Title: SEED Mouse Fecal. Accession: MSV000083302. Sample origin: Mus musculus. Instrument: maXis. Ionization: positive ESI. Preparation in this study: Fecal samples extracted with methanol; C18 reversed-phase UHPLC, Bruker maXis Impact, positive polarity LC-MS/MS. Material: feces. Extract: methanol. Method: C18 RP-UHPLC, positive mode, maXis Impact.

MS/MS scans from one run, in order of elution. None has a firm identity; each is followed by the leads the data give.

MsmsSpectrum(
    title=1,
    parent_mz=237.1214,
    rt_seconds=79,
    ions=[(84.0799, 5, "C5H10N+"), (103.0553, 11, "C8H7+"), (107.0476, 5, "C2H7N2O3+"), (110.0713, 6), (117.0707, 3), (119.0863, 3), (120.0810, 100, "C8H10N+"), (121.0647, 16, "C8H9O+"), (123.0836, 4), (129.0690, 7, "C10H9+"), (144.0809, 7, "C10H10N+ (loss of C2H7NO3)"), (149.0624, 7, "C9H9O2+ (loss of C3H8N2O)"), (163.1170, 6), (166.0865, 15, "C9H12NO2+ (loss of C3H5NO)"), (192.0849, 3)]
)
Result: Tentative composition C12H17N2O3+. A better scan would help confirm this. (p = 0.72).
Structure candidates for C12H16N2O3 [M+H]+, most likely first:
0.20 Ala-phe, CC(N)C(=O)NC(Cc1ccccc1)C(=O)O
0.04 beta-Ala-Phe, NCCC(=O)NC(Cc1ccccc1)C(=O)O
0.76 not listed

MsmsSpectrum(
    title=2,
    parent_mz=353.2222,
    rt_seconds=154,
    ions=[(84.0822, 20, "C5H10N+"), (86.0969, 11, "C5H12N+"), (96.0458, 6, "C5H6NO+"), (102.0564, 5, "C4H8NO2+"), (110.0688, 6), (120.0804, 7, "C8H10N+"), (129.1058, 9), (130.0874, 24, "C6H12NO2+"), (136.0787, 6), (146.0636, 5), (153.1066, 6), (156.0792, 9), (162.0572, 5, "C9H8NO2+"), (165.1044, 92, "C9H13N2O+"), (166.1064, 5), (172.0995, 10, "C8H14NO3+"), (187.1387, 5), (189.1039, 6, "C11H13N2O+"), (197.1306, 5, "C10H17N2O2+"), (206.0764, 5), (219.1525, 5, "C13H19N2O+"), (231.1525, 14, "C14H19N2O+"), (248.1786, 52, "C14H22N3O+"), (249.1645, 13), (275.1328, 5), (290.1870, 16, "C16H24N3O2+ (loss of CH5NO2)"), (292.2101, 6), (294.1862, 30, "C15H24N3O3+ (loss of C2H5NO)"), (295.1847, 5), (308.1991, 5, "C16H26N3O3+ (loss of CH3NO)"), (333.1420, 4), (336.1955, 100, "C17H26N3O4+ (loss of NH3)"), (337.1991, 15), (338.2031, 6), (351.1812, 7), (353.2214, 20, "C17H29N4O4+ precursor")]
)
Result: Tentative composition C17H29N4O4+. A better scan would help confirm this. (p = 0.72)

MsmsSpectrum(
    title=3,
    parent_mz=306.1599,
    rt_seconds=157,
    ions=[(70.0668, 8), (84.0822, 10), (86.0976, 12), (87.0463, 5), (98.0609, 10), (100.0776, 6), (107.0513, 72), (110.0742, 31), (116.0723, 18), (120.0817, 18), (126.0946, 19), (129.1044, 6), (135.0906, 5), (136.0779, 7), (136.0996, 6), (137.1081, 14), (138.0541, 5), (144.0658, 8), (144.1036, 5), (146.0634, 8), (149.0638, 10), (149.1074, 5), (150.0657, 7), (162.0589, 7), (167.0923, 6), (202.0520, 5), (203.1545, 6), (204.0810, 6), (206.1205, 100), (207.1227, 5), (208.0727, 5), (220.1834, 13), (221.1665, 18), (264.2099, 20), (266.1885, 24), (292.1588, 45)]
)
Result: Precursor loses C6H12O6 to 126.0946. Low-mass fragments fit 116.0723 C5H10NO2+, 87.0463 C4H7O2+, 86.0976 C5H12N+, 84.0822 C5H10N+, 70.0668 C4H8N+.

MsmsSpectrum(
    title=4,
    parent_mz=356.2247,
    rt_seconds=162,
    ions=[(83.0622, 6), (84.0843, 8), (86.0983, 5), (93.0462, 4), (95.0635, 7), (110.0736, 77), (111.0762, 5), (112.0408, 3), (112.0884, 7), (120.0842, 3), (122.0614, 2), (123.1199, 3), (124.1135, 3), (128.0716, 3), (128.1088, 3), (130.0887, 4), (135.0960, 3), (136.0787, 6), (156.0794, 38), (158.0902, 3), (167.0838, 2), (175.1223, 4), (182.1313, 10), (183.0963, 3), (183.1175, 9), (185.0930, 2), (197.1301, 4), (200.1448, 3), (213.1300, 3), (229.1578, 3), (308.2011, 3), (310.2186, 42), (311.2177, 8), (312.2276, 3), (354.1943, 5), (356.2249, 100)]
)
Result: Precursor loses CH2O2 to 310.2186. Low-mass fragments fit 130.0887 C6H12NO2+, 86.0983 C5H12N+, 83.0622 C4H7N2+.

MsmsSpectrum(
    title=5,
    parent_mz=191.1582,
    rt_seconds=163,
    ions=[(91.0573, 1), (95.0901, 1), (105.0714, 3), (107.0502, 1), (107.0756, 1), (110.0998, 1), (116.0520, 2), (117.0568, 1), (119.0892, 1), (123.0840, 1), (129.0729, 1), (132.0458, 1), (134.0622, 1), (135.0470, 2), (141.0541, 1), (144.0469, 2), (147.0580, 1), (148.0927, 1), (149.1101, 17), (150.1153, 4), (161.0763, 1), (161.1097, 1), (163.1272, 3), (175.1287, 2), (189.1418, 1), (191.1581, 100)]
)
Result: Ranked ion formulas (unconfirmed): C9H23N2S+ 0.15. Precursor loses C2H4 to 163.1272, C3H6 to 149.1101.

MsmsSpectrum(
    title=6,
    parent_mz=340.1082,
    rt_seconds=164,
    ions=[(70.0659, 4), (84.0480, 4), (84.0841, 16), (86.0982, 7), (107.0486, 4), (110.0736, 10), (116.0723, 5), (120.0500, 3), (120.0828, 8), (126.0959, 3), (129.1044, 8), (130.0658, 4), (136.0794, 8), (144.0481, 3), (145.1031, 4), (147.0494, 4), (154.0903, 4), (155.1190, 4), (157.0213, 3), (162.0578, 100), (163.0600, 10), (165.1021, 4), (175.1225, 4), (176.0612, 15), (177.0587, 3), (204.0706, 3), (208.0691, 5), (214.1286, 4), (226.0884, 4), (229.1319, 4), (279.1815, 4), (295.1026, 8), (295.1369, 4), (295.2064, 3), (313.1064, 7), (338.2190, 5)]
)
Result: Low-mass fragments fit 116.0723 C5H10NO2+, 86.0982 C5H12N+.

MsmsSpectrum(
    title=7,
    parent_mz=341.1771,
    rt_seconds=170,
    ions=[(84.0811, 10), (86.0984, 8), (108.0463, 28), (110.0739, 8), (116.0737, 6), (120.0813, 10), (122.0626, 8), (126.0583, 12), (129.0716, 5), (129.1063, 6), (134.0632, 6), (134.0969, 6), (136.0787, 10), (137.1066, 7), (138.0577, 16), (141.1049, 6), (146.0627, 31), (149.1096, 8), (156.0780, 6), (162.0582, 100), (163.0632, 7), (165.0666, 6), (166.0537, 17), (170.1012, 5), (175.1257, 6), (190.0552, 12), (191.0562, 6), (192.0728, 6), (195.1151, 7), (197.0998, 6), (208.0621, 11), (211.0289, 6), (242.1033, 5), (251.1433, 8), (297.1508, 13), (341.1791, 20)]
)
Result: Low-mass fragments fit 141.1049 C7H13N2O+, 86.0984 C5H12N+, 84.0811 C5H10N+.

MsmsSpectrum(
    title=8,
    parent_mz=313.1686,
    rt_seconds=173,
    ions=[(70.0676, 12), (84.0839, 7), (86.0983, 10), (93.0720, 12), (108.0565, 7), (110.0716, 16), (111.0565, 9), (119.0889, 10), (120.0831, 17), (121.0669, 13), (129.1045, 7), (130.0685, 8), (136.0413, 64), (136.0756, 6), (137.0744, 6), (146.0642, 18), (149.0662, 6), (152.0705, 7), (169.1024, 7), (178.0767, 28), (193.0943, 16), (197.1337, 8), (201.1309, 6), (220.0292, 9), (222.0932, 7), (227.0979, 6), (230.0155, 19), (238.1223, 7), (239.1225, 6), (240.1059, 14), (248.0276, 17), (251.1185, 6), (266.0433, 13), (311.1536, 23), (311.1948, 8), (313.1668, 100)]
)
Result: Low-mass fragments fit 111.0565 C5H7N2O+, 93.0720 C7H9+, 86.0983 C5H12N+. Commonly read as 86.0983 (leucine or isoleucine immonium), though other structures fit.

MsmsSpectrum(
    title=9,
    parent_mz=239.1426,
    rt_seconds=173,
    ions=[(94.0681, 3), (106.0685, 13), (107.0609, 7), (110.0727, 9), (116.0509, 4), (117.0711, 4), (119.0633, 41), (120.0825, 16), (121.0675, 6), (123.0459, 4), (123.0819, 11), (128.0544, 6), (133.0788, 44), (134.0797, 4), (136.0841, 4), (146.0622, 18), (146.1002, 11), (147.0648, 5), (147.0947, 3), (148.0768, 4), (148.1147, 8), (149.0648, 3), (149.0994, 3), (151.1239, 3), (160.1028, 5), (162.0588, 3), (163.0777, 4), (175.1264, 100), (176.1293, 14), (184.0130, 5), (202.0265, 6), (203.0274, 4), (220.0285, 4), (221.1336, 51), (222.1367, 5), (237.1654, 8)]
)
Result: Ranked ion formulas (unconfirmed): C10H24O4P+ 0.45. Precursor loses H2O to 221.1336, CH2O2 + H2O to 175.1264.

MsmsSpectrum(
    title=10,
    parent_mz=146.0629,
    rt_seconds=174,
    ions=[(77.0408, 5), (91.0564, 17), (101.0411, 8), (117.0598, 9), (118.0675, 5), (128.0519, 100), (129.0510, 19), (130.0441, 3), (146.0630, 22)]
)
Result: Ranked ion formulas (unconfirmed): C6H12NOS+ 0.54. If right, neutral C6H11NOS, [M+H]+. Assuming C6H12NOS+: fragments: 128.0519 C6H10NS+, 118.0675 C5H12NS+, 101.0411 C5H9S+, 91.0564 C4H11S+. Precursor loses H2O to 128.0519.

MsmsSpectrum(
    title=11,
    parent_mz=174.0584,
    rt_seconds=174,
    ions=[(91.0564, 8), (104.0518, 9), (117.0592, 5), (118.0674, 8, "C5H12NS+ (loss of C2O2)"), (128.0519, 100, "C6H10NS+ (loss of CH2O2)"), (129.0526, 10), (132.0467, 32, "C5H10NOS+ (loss of C2H2O)"), (146.0632, 51, "C6H12NOS+ (loss of CO)"), (147.0665, 4)]
)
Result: Tentative composition C7H12NO2S+. Another ion of the same compound would help confirm this. (p = 0.86)

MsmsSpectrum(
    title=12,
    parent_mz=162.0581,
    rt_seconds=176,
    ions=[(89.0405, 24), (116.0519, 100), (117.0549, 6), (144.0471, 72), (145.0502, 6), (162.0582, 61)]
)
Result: Ranked ion formulas (unconfirmed): C6H12NO2S+ 0.68. If right, neutral C6H11NO2S, [M+H]+. Assuming C6H12NO2S+: fragments: 144.0471 C6H10NOS+, 116.0519 C5H10NS+. Precursor loses H2O to 144.0471, CH2O2 to 116.0519.

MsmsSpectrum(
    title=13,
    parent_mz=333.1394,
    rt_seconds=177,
    ions=[(72.0820, 5), (86.0978, 6), (110.0721, 4), (120.0823, 4), (123.0464, 100, "C7H7O2+"), (124.0494, 8), (127.0881, 8), (128.1095, 8), (132.1037, 5), (137.0624, 16, "C8H9O2+"), (149.0627, 32), (160.0550, 4), (161.0625, 31, "C10H9O2+"), (162.0670, 8), (163.0781, 6, "C10H11O2+"), (173.0645, 9), (173.1326, 7, "C13H17+"), (174.0703, 8), (175.0785, 22, "C11H11O2+"), (177.0939, 3), (187.0790, 10), (188.0864, 6), (227.1121, 4), (233.1539, 6, "C15H21O2+ (loss of C3O4)"), (242.0607, 5), (243.0702, 4), (250.0681, 6), (251.0760, 6), (255.0668, 4, "C15H11O4+ (loss of C3H10O2)"), (264.0818, 11), (265.0860, 4), (268.0781, 10), (269.0842, 7, "C16H13O4+ (loss of C2H8O2)"), (279.1075, 8), (282.0926, 8), (297.1184, 12)]
)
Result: Tentative composition C18H21O6+. (p = 0.69)

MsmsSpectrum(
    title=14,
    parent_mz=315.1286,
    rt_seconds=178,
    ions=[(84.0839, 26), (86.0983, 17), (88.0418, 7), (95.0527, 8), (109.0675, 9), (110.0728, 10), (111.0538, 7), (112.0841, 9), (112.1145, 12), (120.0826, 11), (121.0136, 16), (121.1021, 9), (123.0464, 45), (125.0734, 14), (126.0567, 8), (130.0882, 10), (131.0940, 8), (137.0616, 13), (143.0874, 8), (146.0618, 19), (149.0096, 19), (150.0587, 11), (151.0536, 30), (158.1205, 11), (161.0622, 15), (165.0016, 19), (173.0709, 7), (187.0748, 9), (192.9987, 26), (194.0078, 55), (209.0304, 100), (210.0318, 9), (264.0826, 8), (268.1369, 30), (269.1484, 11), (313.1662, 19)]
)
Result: Low-mass fragments fit 125.0734 C6H9N2O+, 112.1145 C7H14N+, 86.0983 C5H12N+. Commonly read as 86.0983 (leucine or isoleucine immonium), though other structures fit.

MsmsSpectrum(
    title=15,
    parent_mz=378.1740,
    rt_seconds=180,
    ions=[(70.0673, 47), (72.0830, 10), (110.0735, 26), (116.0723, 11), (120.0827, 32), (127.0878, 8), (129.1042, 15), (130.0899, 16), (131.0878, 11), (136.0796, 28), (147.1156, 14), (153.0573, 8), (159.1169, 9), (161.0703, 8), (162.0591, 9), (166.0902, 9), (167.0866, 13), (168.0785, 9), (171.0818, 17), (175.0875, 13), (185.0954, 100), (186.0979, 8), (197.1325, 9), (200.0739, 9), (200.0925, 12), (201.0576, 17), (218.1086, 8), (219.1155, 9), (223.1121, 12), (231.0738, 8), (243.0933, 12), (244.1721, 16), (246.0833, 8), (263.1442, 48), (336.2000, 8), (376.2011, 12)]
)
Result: Low-mass fragments fit 116.0723 C5H10NO2+, 72.0830 C4H10N+, 70.0673 C4H8N+. Commonly read as 70.0673 (proline immonium), though other structures fit.

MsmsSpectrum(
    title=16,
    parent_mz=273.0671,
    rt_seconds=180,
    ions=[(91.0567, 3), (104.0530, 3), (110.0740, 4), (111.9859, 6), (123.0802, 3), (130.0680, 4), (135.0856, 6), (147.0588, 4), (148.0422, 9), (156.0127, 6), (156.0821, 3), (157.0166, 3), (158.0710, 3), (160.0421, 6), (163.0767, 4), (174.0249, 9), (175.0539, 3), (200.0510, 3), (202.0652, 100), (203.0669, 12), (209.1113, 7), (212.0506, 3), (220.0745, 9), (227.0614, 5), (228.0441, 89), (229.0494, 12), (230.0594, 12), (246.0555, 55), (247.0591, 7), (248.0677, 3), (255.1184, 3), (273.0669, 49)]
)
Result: Ranked ion formulas (unconfirmed): C9H13N4O4S+ 0.12. Precursor loses HCN to 246.0555, HNCO to 230.0594, CH3NO to 228.0441.
